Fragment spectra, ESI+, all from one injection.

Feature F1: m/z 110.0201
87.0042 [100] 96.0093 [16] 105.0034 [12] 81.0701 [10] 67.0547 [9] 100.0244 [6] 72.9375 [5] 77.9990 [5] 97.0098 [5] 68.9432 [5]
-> Likely magnesium adduct ion: MgC2H4N3O+. A better scan would help confirm this. Confidence 0.89. RT = 1.6 min

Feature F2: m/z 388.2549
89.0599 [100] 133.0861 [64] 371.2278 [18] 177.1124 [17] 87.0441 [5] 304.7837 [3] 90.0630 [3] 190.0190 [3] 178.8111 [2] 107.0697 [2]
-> [M+NH4]+ of C16H34O9, probably Octaethylene glycol, OCCOCCOCCOCCOCCOCCOCCOCCO. Confidence 0.90. RT = 2.5 min.
Annotated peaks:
- m/z 371.2278 C16H35O9+ (NH3 lost)
- m/z 177.1124 C8H17O4+ from *CCOCCOCCOCCO
- m/z 133.0861 C6H13O3+ from *CCOCCOCCO
- m/z 89.0599 C4H9O2+ from *CCOCCO
- m/z 87.0441 C4H7O2+
Chance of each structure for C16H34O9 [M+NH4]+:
- 90% Octaethylene glycol, OCCOCCOCCOCCOCCOCCOCCOCCO
- 10% none of these

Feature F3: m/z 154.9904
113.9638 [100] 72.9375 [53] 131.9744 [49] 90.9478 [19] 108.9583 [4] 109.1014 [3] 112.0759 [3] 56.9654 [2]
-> Likely inorganic or metal-containing ion. Confidence 0.80. RT = 2.5 min

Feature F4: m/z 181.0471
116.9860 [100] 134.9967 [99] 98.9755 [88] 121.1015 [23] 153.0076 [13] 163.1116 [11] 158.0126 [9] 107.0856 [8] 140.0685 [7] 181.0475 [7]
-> Tentative composition C7H10NaO4+. This ion alone may not settle the call. Much of the strong signal is not assigned to this ion. RT = 2.9 min

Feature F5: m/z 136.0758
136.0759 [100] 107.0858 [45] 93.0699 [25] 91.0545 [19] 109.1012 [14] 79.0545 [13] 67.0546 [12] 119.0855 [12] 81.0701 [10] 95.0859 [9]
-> Composition C8H10NO+; not identified further. Confidence 1.00. RT = 2.8 min.
Annotated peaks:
- m/z 136.0759 precursor
- m/z 93.0699 C7H9+ (HNCO lost)
- m/z 91.0545 C7H7+ (CH3NO lost)
- m/z 81.0701 C6H9+ (C2HNO lost)
- m/z 79.0545 C6H7+ (C2H3NO lost)
- m/z 67.0546 C5H7+ (C3H3NO lost)

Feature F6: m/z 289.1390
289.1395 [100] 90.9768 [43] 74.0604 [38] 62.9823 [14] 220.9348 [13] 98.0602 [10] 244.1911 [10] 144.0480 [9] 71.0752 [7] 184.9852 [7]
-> Low-mass fragments fit 98.0602 C5H8NO+, 74.0604 C3H8NO+. RT = 2.8 min

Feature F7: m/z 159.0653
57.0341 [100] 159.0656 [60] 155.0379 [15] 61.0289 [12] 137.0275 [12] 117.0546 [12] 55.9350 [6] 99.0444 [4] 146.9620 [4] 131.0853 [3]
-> Tentative composition C7H11O4+. Confidence 0.82. RT = 2.9 min.
Annotated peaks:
- m/z 159.0656 precursor
- m/z 117.0546 C5H9O3+ (C2H2O lost)
- m/z 99.0444 C5H7O2+ (C2H4O2 lost)
- m/z 61.0289 C2H5O2+ (C5H6O2 lost)
- m/z 57.0341 C3H5O+ (C4H6O3 lost)
Chance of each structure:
- 26% (3-acetyloxy-2-hydroxypropyl) acetate, CC(=O)OCC(O)COC(C)=O as [M+H-H2O]+
- 25% Glyceryl diacetate, CC(=O)OCC(CO)OC(C)=O as [M+H-H2O]+
- 5% 2-acetyloxyprop-1-enyl acetate, CC(=O)OC=C(C)OC(C)=O as [M+H]+
- 3% [(E)-3-acetyloxyprop-2-enyl] acetate, CC(=O)OC=CCOC(C)=O as [M+H]+
- 41% none of these

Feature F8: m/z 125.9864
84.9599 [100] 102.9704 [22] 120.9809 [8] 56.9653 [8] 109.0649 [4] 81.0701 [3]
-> Likely calcium adduct ion: CaC3H4NO2+. Confidence 0.65. RT = 2.2 min

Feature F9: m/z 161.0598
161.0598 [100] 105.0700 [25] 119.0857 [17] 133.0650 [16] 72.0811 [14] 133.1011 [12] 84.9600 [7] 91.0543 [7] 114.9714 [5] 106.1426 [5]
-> Composition C10H9O2+; not identified further. RT = 2.3 min

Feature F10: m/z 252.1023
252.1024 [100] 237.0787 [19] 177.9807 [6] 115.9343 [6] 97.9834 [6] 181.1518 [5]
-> Tentative composition C16H14NO2+. A better scan would help confirm this. RT = 2.1 min

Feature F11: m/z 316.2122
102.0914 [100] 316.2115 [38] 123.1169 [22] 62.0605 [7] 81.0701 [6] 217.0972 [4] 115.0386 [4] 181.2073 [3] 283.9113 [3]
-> Ion C16H30NO5+, likely [M+H]+ of C16H29NO5; structure open. Confidence 0.89. RT = 1.9 min.
Annotated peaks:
- m/z 316.2115 precursor
- m/z 123.1169 C9H15+ (C7H15NO5 lost)
- m/z 115.0386 C5H7O3+
- m/z 102.0914 C5H12NO+
- m/z 81.0701 C6H9+
- m/z 62.0605 C2H8NO+
Chance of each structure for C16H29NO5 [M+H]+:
- 11% COC(=O)CCC(=O)OCCN1C(C)(C)CC(O)CC1(C)C
- 3% CC1(C)CC(OC(=O)CCCC(=O)O)CC(C)(C)N1CCO (in silico)
- 3% COC(=O)CCC(=O)OC1CC(C)(C)N(CCO)C(C)(C)C1 (in silico)
- 83% none of these

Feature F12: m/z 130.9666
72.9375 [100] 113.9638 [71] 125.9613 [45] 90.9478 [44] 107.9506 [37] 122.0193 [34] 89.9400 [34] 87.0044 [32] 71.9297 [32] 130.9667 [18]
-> Likely inorganic or metal-containing ion. Confidence 0.80. RT = 2.2 min

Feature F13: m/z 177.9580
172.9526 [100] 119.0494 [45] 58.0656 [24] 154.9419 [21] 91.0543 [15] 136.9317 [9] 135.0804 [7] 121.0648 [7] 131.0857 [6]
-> Likely inorganic or metal-containing ion. A better scan would help confirm this. Confidence 0.78. RT = 2.1 min

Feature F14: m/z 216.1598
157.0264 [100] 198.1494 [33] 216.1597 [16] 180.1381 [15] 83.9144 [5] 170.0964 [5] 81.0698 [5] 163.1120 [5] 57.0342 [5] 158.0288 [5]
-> Tentative composition C11H22NO3+. Much of the strong signal is not assigned to this ion. RT = 2.3 min

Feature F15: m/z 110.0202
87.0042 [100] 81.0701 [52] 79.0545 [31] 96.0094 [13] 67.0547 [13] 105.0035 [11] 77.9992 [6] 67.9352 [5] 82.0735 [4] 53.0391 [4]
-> Likely magnesium adduct ion: MgC2H4N3O+. A better scan would help confirm this. Confidence 0.90. RT = 2.2 min

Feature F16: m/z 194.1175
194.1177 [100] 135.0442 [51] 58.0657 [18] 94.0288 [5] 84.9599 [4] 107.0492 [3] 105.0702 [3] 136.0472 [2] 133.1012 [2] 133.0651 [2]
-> [M]+ of C11H16NO2; best candidate, uncertain: (4-carboxyphenyl)methyl-trimethylazanium, C[N+](C)(C)Cc1ccc(C(=O)O)cc1. Confidence 0.55. RT = 2.6 min.
Annotated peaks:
- m/z 194.1177 precursor
- m/z 135.0442 C8H7O2+ (C3H9N lost)
- m/z 133.1012 C10H13+ (CH3NO2 lost)
- m/z 133.0651 C9H9O+ (C2H7NO lost)
- m/z 107.0492 C7H7O+ (C4H9NO lost)
- m/z 105.0702 C8H9+ (C3H7NO2 lost)
- m/z 94.0288 C5H4NO+ (C6H12O lost)
- m/z 58.0657 C3H8N+ (C8H8O2 lost)
Chance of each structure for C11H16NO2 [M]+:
- 55% (4-carboxyphenyl)methyl-trimethylazanium, C[N+](C)(C)Cc1ccc(C(=O)O)cc1
- 6% (3-carboxyphenyl)methyl-trimethylazanium, C[N+](C)(C)Cc1cccc(C(=O)O)c1
- 39% none of these

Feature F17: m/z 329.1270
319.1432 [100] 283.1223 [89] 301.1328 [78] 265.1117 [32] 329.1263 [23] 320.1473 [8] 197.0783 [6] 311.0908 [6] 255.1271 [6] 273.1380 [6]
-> Losses from the precursor: CO to 301.1328, CH2O2 to 283.1223, CH2O2 + H2O to 265.1117. RT = 2.9 min

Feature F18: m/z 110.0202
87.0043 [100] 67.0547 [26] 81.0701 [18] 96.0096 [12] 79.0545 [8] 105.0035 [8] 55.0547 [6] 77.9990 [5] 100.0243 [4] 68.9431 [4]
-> Likely magnesium adduct ion: MgC2H4N3O+. A better scan would help confirm this. Confidence 0.90. RT = 2.8 min

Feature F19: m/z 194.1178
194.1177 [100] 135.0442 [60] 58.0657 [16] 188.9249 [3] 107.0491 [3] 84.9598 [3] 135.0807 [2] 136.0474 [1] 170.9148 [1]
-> [M]+ of C11H16NO2; best candidate, uncertain: (4-carboxyphenyl)methyl-trimethylazanium, C[N+](C)(C)Cc1ccc(C(=O)O)cc1. Confidence 0.57. RT = 2.1 min.
Annotated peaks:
- m/z 194.1177 precursor
- m/z 135.0442 C8H7O2+ (C3H9N lost)
- m/z 107.0491 C7H7O+ (C4H9NO lost)
- m/z 58.0657 C3H8N+ (C8H8O2 lost)
Chance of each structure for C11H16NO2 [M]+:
- 57% (4-carboxyphenyl)methyl-trimethylazanium, C[N+](C)(C)Cc1ccc(C(=O)O)cc1
- 6% (3-carboxyphenyl)methyl-trimethylazanium, C[N+](C)(C)Cc1cccc(C(=O)O)c1
- 37% none of these

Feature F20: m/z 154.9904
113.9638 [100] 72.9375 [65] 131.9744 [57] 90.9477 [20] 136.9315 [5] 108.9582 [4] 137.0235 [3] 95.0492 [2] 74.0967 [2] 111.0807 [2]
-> Likely inorganic or metal-containing ion. Confidence 0.80. RT = 1.8 min

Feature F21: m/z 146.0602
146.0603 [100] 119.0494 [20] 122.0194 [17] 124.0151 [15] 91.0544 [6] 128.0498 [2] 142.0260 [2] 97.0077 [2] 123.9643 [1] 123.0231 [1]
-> Composition C9H8NO+; not identified further. RT = 2.6 min

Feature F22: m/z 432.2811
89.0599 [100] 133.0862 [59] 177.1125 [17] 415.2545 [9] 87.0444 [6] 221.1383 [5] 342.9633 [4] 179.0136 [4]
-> [M+NH4]+ of C18H38O10, probably Nonaethylene glycol, OCCOCCOCCOCCOCCOCCOCCOCCOCCO. Class: Organooxygen compounds. Confidence 0.88. RT = 2.6 min.
Annotated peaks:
- m/z 415.2545 C18H39O10+ (NH3 lost)
- m/z 221.1383 C10H21O5+ from *CCOCCOCCOCCOCCO
- m/z 177.1125 C8H17O4+ from *CCOCCOCCOCCO
- m/z 133.0862 C6H13O3+ from *CCOCCOCCO
- m/z 89.0599 C4H9O2+ from *CCOCCO
- m/z 87.0444 C4H7O2+
Chance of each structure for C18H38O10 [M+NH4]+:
- 88% Nonaethylene glycol, OCCOCCOCCOCCOCCOCCOCCOCCOCCO
- 12% none of these

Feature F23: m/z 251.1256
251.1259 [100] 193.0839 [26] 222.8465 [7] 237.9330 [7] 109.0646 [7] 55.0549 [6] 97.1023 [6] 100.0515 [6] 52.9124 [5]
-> Tentative composition C12H20NaO4+. A better scan would help confirm this. Confidence 0.86. RT = 2.7 min.
Annotated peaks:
- m/z 251.1259 precursor
- m/z 193.0839 C9H14NaO3+ (C3H6O lost)
- m/z 109.0646 C7H9O+ (C5H11NaO3 lost)
- m/z 55.0549 C4H7+ (C8H13NaO4 lost)

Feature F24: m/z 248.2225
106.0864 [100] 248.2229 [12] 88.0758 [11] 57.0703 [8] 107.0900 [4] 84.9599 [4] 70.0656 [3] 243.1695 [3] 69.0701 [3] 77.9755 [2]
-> Ion C13H30NO3+, likely [M+H]+ of C13H29NO3; structure open. Confidence 0.82. RT = 2.2 min.
Annotated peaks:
- m/z 248.2229 precursor
- m/z 106.0864 C4H12NO2+ (C9H18O lost)
- m/z 88.0758 C4H10NO+ (C9H20O2 lost)
- m/z 57.0703 C4H9+ (C9H21NO3 lost)

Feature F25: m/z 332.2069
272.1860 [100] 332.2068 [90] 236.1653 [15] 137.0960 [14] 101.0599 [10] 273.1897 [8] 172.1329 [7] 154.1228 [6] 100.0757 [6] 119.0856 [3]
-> Ion C16H30NO6+, likely [M+H]+ of C16H29NO6; structure open. Confidence 0.79. RT = 2.7 min.
Annotated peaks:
- m/z 332.2068 precursor
- m/z 272.1860 C14H26NO4+ (C2H4O2 lost)
- m/z 236.1653 C14H22NO2+ (C2H8O4 lost)
- m/z 172.1329 C9H18NO2+ (C7H12O4 lost)
- m/z 154.1228 C9H16NO+ (C7H14O5 lost)
- m/z 137.0960 C9H13O+ (C7H17NO5 lost)
- m/z 101.0599 C5H9O2+
- m/z 100.0757 C5H10NO+

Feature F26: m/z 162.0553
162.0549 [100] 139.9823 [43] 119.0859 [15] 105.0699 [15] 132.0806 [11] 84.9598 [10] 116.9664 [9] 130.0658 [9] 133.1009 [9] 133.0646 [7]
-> Tentative composition C9H8NO2+. A better scan would help confirm this. RT = 2.3 min

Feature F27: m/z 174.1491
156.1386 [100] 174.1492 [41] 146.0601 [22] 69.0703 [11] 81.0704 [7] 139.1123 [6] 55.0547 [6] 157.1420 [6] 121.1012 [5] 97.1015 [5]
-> [M+H]+ of C9H19NO2; best candidate, uncertain: 9-aminononanoic acid, NCCCCCCCCC(=O)O. Confidence 0.63. RT = 1.7 min.
Annotated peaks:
- m/z 174.1492 precursor
- m/z 156.1386 C9H18NO+ (H2O lost)
- m/z 139.1123 C9H15O+ (H2O + NH3 lost)
- m/z 121.1012 C9H13+ (2 H2O + NH3 lost)
- m/z 97.1015 C7H13+ (C2H7NO2 lost)
- m/z 81.0704 C6H9+ (C3H11NO2 lost)
- m/z 69.0703 C5H9+ (C4H11NO2 lost)
- m/z 55.0547 C4H7+ (C5H13NO2 lost)
Chance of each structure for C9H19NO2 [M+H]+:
- 63% 9-aminononanoic acid, NCCCCCCCCC(=O)O
- 37% none of these

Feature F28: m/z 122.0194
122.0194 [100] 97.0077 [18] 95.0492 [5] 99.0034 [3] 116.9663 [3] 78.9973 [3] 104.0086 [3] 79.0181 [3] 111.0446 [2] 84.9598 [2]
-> Losses from the precursor: H2O to 104.0086. RT = 1.7 min

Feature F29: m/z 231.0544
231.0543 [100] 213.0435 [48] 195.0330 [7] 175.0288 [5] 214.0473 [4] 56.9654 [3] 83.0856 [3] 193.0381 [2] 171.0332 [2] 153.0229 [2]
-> Likely metal adduct ion. Confidence 0.95. RT = 2.7 min

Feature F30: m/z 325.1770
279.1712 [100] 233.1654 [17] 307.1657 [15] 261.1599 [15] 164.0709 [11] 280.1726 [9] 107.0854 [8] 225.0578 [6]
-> Candidate ion formulas, none certain: C16H25N2O5+ (83% of fragment height). If right, neutral C16H24N2O5, [M+H]+. If C16H25N2O5+: peaks explained: 307.1657 C16H23N2O4+, 279.1712 C15H23N2O3+, 261.1599 C15H21N2O2+, 233.1654 C14H21N2O+, 164.0709 C9H10NO2+, 107.0854 C8H11+. Losses from the precursor: H2O to 307.1657, CH2O2 to 279.1712, CH2O2 + H2O to 261.1599. RT = 2.8 min

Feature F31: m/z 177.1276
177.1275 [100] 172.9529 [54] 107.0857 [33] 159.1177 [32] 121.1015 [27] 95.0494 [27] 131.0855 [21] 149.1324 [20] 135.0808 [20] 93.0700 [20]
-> Composition C12H17O+; not identified further. Confidence 1.00. RT = 2.5 min.
Annotated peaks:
- m/z 177.1275 precursor
- m/z 159.1177 C12H15+ (H2O lost)
- m/z 149.1324 C11H17+ (CO lost)
- m/z 135.0808 C9H11O+ (C3H6 lost)
- m/z 131.0855 C10H11+ (C2H6O lost)
- m/z 121.1015 C9H13+ (C3H4O lost)
- m/z 107.0857 C8H11+ (C4H6O lost)
- m/z 95.0494 C6H7O+ (C6H10 lost)
- m/z 93.0700 C7H9+ (C5H8O lost)

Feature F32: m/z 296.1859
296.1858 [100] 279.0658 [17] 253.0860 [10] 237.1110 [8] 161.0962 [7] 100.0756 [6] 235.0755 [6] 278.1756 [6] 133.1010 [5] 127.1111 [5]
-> Composition C16H26NO4+; not identified further. A better scan would help confirm this. RT = 2.3 min

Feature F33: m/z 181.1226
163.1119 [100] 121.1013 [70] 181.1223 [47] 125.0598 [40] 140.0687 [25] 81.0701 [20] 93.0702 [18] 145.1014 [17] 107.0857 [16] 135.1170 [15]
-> Ion C11H17O2+, likely [M+H]+ of C11H16O2; structure open. Confidence 0.88. RT = 2.6 min.
Annotated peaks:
- m/z 181.1223 precursor
- m/z 163.1119 C11H15O+ (H2O lost)
- m/z 145.1014 C11H13+ (2 H2O lost)
- m/z 135.1170 C10H15+ (CH2O2 lost)
- m/z 125.0598 C7H9O2+ (C4H8 lost)
- m/z 121.1013 C9H13+ (C2H4O2 lost)
- m/z 107.0857 C8H11+ (C3H6O2 lost)
- m/z 93.0702 C7H9+ (C4H8O2 lost)
- m/z 81.0701 C6H9+ (C5H8O2 lost)
Chance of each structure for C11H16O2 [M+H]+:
- 30% Dihydroactinidiolide, CC1(C)CCCC2(C)OC(=O)C=C12
- 5% 4-(4-methylpent-3-enyl)-2,3-dihydropyran-6-one, CC(C)=CCCC1=CC(=O)OCC1
- 65% none of these

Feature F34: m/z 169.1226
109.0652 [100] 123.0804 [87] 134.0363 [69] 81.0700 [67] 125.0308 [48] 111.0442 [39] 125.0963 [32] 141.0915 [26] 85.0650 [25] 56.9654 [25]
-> Ion C10H17O2+, likely [M+H]+ of C10H16O2; structure open. Confidence 0.85. RT = 2.4 min.
Annotated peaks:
- m/z 141.0915 C8H13O2+ (C2H4 lost)
- m/z 125.0963 C8H13O+ (C2H4O lost)
- m/z 123.0804 C8H11O+ (C2H6O lost)
- m/z 111.0442 C6H7O2+ (C4H10 lost)
- m/z 109.0652 C7H9O+ (C3H8O lost)
- m/z 85.0650 C5H9O+ (C5H8O lost)
- m/z 81.0700 C6H9+ (C4H8O2 lost)
Chance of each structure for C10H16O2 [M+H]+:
- 22% Massoia lactone, CCCCCC1CC=CC(=O)O1
- 3% 2-(1-hydroxy-2-methylpropyl)cyclohex-2-en-1-one, CC(C)C(O)C1=CCCCC1=O
- 75% none of these

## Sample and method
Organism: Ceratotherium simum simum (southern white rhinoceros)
Mass spectrometer: Q Exactive
Health: healthy
Material: feces
Latitude and longitude as deposited: 32.88 N, 117.23 W
Extract: methanol-water (1:1)
Sex: female
Method: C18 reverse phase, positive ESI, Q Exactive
Setting: zoo
Dataset: SD Zoo - Rhino fecal samples 2019
